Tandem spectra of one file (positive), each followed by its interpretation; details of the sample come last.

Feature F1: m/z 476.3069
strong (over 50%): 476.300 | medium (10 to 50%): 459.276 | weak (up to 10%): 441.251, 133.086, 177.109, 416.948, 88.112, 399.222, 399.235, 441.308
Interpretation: Small ions: 88.112 C5H14N+. tR 0.4 min.

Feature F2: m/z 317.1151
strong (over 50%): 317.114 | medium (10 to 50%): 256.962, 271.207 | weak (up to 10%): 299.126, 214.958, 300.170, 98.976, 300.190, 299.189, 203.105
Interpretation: No confident match or formula. tR 0.5 min.

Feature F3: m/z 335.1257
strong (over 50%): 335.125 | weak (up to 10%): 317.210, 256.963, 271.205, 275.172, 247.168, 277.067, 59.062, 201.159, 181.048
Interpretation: Unassigned. tR 0.5 min.

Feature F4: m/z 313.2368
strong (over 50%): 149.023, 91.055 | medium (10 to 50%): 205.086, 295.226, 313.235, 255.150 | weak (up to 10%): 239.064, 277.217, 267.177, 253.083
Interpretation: Best ion formula, uncertain: C18H33O4+. The call may need more than this one scan. tR 0.5 min.

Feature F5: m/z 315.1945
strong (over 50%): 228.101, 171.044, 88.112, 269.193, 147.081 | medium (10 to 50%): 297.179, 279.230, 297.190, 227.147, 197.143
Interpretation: C20H27O3+; most likely C20H26O3 as [M+H]+. No structure assigned. tR 0.5 min.

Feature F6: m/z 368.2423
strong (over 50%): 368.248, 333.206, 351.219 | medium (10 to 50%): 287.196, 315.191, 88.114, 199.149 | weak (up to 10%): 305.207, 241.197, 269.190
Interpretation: Precursor loses H2O + NH3 to 333.206. tR 0.5 min.

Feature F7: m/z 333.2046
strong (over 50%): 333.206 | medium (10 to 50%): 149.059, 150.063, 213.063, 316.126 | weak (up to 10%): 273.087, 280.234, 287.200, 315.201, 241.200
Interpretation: C20H29O4+; most likely C20H28O4 as [M+H]+. No structure assigned. tR 0.6 min.

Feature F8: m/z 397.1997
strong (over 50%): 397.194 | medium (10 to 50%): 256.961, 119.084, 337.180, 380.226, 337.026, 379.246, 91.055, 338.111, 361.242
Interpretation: Precursor loses C2H4O2 to 337.180. Small ions: 91.055 C7H7+. Commonly read as 91.055 (benzyl or tropylium), though other structures fit. tR 0.7 min.

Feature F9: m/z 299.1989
strong (over 50%): 299.202 [C20H27O2+ (precursor)], 253.195 [C19H25+] | medium (10 to 50%): 187.001, 130.938, 211.148 [C16H19+], 243.062, 155.087 [C12H11+], 197.132 [C15H17+], 159.117 [C12H15+] | weak (up to 10%): 180.979
Interpretation: C20H27O2+; most likely C20H26O2 as [M+H]+. No structure assigned. tR 0.8 min.
Possible structures for C20H28O3 [M+H-H2O]+ (probability): CC(C)c1ccc2c(c1)C(O)CC1C(C)(C(=O)O)CCCC21C (15%) | none of these (85%)

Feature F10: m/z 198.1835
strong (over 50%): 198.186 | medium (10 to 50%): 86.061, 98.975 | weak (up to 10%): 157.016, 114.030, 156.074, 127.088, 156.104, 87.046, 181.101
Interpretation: Unknown. tR 0.9 min.

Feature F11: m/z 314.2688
strong (over 50%): 297.243 [C18H33O3+], 279.232 [C18H31O2+] | medium (10 to 50%): 183.136, 261.220 [C18H29O+], 149.022, 251.238 [C17H31O+], 243.216, 150.028 | weak (up to 10%): 91.056, 153.128 [C10H17O+]
Interpretation: C18H36NO3+; most likely C18H32O3 as [M+NH4]+. No structure assigned. tR 0.9 min.

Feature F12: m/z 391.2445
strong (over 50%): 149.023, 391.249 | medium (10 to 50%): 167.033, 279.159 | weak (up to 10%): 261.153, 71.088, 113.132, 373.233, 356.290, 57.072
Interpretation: Formula candidates: C21H36NaO5+ 0.11. tR 0.9 min.

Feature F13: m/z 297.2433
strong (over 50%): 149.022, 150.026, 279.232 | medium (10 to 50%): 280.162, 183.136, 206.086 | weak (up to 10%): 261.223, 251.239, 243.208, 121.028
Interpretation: Best ion formula, uncertain: C18H33O3+. This ion alone may not settle the call. tR 0.9 min.

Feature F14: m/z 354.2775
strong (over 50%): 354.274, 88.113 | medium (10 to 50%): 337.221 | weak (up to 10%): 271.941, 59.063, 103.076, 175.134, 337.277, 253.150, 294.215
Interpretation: Formula candidates: C24H36NO+ 0.30. Small ions: 103.076 C5H11O2+, 88.113 C5H14N+. tR 1.1 min.

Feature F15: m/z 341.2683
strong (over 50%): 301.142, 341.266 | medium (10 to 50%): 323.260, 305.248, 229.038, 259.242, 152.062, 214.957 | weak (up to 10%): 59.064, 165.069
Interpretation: C20H37O4+; most likely C20H36O4 as [M+H]+. No structure assigned. tR 1.2 min.

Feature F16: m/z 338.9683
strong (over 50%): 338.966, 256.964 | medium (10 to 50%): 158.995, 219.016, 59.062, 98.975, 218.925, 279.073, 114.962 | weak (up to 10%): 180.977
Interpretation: No confident match or formula. tR 1.3 min.

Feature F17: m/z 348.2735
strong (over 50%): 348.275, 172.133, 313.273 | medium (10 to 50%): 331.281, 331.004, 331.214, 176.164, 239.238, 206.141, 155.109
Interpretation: Unassigned. tR 1.4 min.

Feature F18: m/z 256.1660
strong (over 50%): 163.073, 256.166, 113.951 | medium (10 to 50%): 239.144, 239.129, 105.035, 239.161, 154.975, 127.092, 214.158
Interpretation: Best ion formula, uncertain: C12H22N3O3+. The call may need more than this one scan. tR 1.5 min.

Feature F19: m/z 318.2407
strong (over 50%): 301.217 [C20H29O2+], 318.241 [C20H32NO2+ (precursor)], 173.133 [C13H17+] | medium (10 to 50%): 255.211 [C19H27+], 133.102 [C10H13+], 256.966, 131.083, 256.267, 216.951, 257.965
Interpretation: Best ion formula, uncertain: C20H32NO2+. tR 1.5 min.
Possible structures for C20H28O2 [M+NH4]+ (probability): dehydroabietic acid, CC(C)c1ccc2c(c1)CCC1C(C)(C(=O)O)CCCC21C (28%) | none of these (72%)

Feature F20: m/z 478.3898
strong (over 50%): 88.113 [C5H14N+] | medium (10 to 50%): 355.086, 443.278, 420.205, 443.333, 167.994, 123.077
Interpretation: Best ion formula, uncertain: C29H52NO4+. Class: Steroids and steroid derivatives. tR 1.6 min.

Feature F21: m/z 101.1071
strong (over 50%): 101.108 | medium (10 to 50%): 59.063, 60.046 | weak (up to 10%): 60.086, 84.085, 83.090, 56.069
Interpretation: C5H13N2+; most likely C5H12N2 as [M+H]+. No structure assigned. tR 1.7 min.

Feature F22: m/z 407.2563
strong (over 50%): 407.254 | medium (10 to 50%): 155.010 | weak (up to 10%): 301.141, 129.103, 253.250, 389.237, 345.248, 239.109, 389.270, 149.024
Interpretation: Unassigned. tR 1.8 min.

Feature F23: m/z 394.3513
strong (over 50%): 377.328 [C21H45O5+], 394.354 [C21H48NO5+ (precursor)] | medium (10 to 50%): 195.119 | weak (up to 10%): 133.089, 293.170, 353.178, 89.063, 151.102, 151.023, 116.143
Interpretation: Best ion formula, uncertain: C21H48NO5+. The call may need more than this one scan. tR 1.8 min.

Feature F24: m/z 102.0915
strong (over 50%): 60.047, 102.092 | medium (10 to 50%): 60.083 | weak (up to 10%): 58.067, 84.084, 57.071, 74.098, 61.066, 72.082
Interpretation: Best ion formula, uncertain: C5H12NO+. tR 2.2 min.

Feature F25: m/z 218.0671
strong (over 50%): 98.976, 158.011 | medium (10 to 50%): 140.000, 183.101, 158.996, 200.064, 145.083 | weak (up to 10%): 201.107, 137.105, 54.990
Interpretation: Reads as calcium adduct ion (CaC5H17NO4Na+). tR 2.2 min.

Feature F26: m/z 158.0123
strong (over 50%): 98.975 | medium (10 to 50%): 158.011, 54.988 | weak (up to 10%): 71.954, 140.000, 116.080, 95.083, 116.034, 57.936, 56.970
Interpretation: Reads as inorganic or metal-containing ion. tR 2.5 min.

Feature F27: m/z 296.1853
strong (over 50%): 149.023 [C8H5O3+] | medium (10 to 50%): 279.158 [C16H23O4+], 205.085 | weak (up to 10%): 121.028
Interpretation: Likely Dibutyl phthalate, CCCCOC(=O)c1ccccc1C(=O)OCCCC or a close isomer (C16H22O4, [M+NH4]+). Class: Benzene and substituted derivatives. tR 2.8 min.
Possible structures for C16H22O4 [M+NH4]+ (probability): Dibutyl phthalate, CCCCOC(=O)c1ccccc1C(=O)OCCCC (45%) | Diisobutyl phthalate, CC(C)COC(=O)c1ccccc1C(=O)OCC(C)C (3%) | none of these (52%)

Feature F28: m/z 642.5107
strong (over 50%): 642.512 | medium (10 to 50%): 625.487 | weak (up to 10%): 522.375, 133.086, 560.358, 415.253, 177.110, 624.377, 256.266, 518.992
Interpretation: Precursor loses NH3 to 625.487. tR 2.8 min.

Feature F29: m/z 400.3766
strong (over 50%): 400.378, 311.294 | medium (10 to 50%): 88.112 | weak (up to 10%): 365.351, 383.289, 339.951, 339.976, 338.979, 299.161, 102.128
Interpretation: Formula candidates: C24H50NO3+ 0.39. Small ions: 88.112 C5H14N+. tR 2.9 min.

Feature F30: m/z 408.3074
strong (over 50%): 149.024 [C8H5O3+], 408.313 [C24H42NO4+ (precursor)], 391.286 [C24H39O4+] | medium (10 to 50%): 250.178, 221.176 [C11H25O4+], 167.036, 266.173 [C15H24NO3+], 130.161, 362.298, 195.121
Interpretation: C24H42NO4+; most likely C24H38O4 as [M+NH4]+. No structure assigned. Class: Benzene and substituted derivatives. tR 3.0 min.
Possible structures for C24H38O4 [M+NH4]+ (probability): Bis(2-ethylhexyl) terephthalate, CCCCC(CC)COC(=O)c1ccc(C(=O)OCC(CC)CCCC)cc1 (30%) | bis(2-ethylhexyl) benzene-1,3-dicarboxylate, CCCCC(CC)COC(=O)c1cccc(C(=O)OCC(CC)CCCC)c1 (9%) | dioctyl benzene-1,4-dicarboxylate, CCCCCCCCOC(=O)c1ccc(C(=O)OCCCCCCCC)cc1 (6%) | bis(6-methylheptyl) benzene-1,3-dicarboxylate, CC(C)CCCCCOC(=O)c1cccc(C(=O)OCCCCCC(C)C)c1 (4%) | dioctyl benzene-1,3-dicarboxylate, CCCCCCCCOC(=O)c1cccc(C(=O)OCCCCCCCC)c1 (4%) | none of these (47%)

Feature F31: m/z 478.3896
strong (over 50%): 88.113 [C5H14N+], 478.389 [C29H52NO4+ (precursor)] | weak (up to 10%): 461.311, 476.865, 155.147, 443.330, 461.277, 461.367, 460.351, 167.998
Interpretation: Best ion formula, uncertain: C29H52NO4+. Class: Steroids and steroid derivatives. tR 3.0 min.

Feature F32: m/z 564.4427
strong (over 50%): 309.278 [C20H37O2+], 564.445 [C30H62NO8+ (precursor)] | medium (10 to 50%): 547.423 [C30H59O8+] | weak (up to 10%): 547.384, 399.333, 133.090, 308.299, 547.339
Interpretation: Likely CCCCCCCCC=CCCCCCCCC(=O)OCCOCCOCCOCCOCCOCCO or a close isomer (C30H58O8, [M+NH4]+). Class: Fatty Acyls. tR 3.1 min.
Possible structures for C30H58O8 [M+NH4]+ (probability): CCCCCCCCC=CCCCCCCCC(=O)OCCOCCOCCOCCOCCOCCO (73%) | none of these (27%)

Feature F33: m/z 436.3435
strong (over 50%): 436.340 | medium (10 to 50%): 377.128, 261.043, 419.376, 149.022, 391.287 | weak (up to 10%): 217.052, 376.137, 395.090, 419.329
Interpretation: Best ion formula, uncertain: C26H46NO4+. This scan alone may not settle the call. tR 3.4 min.

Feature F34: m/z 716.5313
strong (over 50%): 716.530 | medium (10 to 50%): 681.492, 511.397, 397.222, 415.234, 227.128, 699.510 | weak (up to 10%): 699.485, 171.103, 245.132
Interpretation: Precursor loses NH3 to 699.510, H2O + NH3 to 681.492. tR 3.4 min.

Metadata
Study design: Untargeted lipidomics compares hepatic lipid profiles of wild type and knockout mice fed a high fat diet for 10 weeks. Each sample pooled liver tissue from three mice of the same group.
Method: QTOF positive mode
Material: lipid standards
Run type: standard
Study: Metabolomics Workbench ST000683 - GNPS - Untargeted Lipidomics for hepatic lipid profile wild type versus knockout
Keywords: Metabolomics Workbench, ST000683, MS analysis
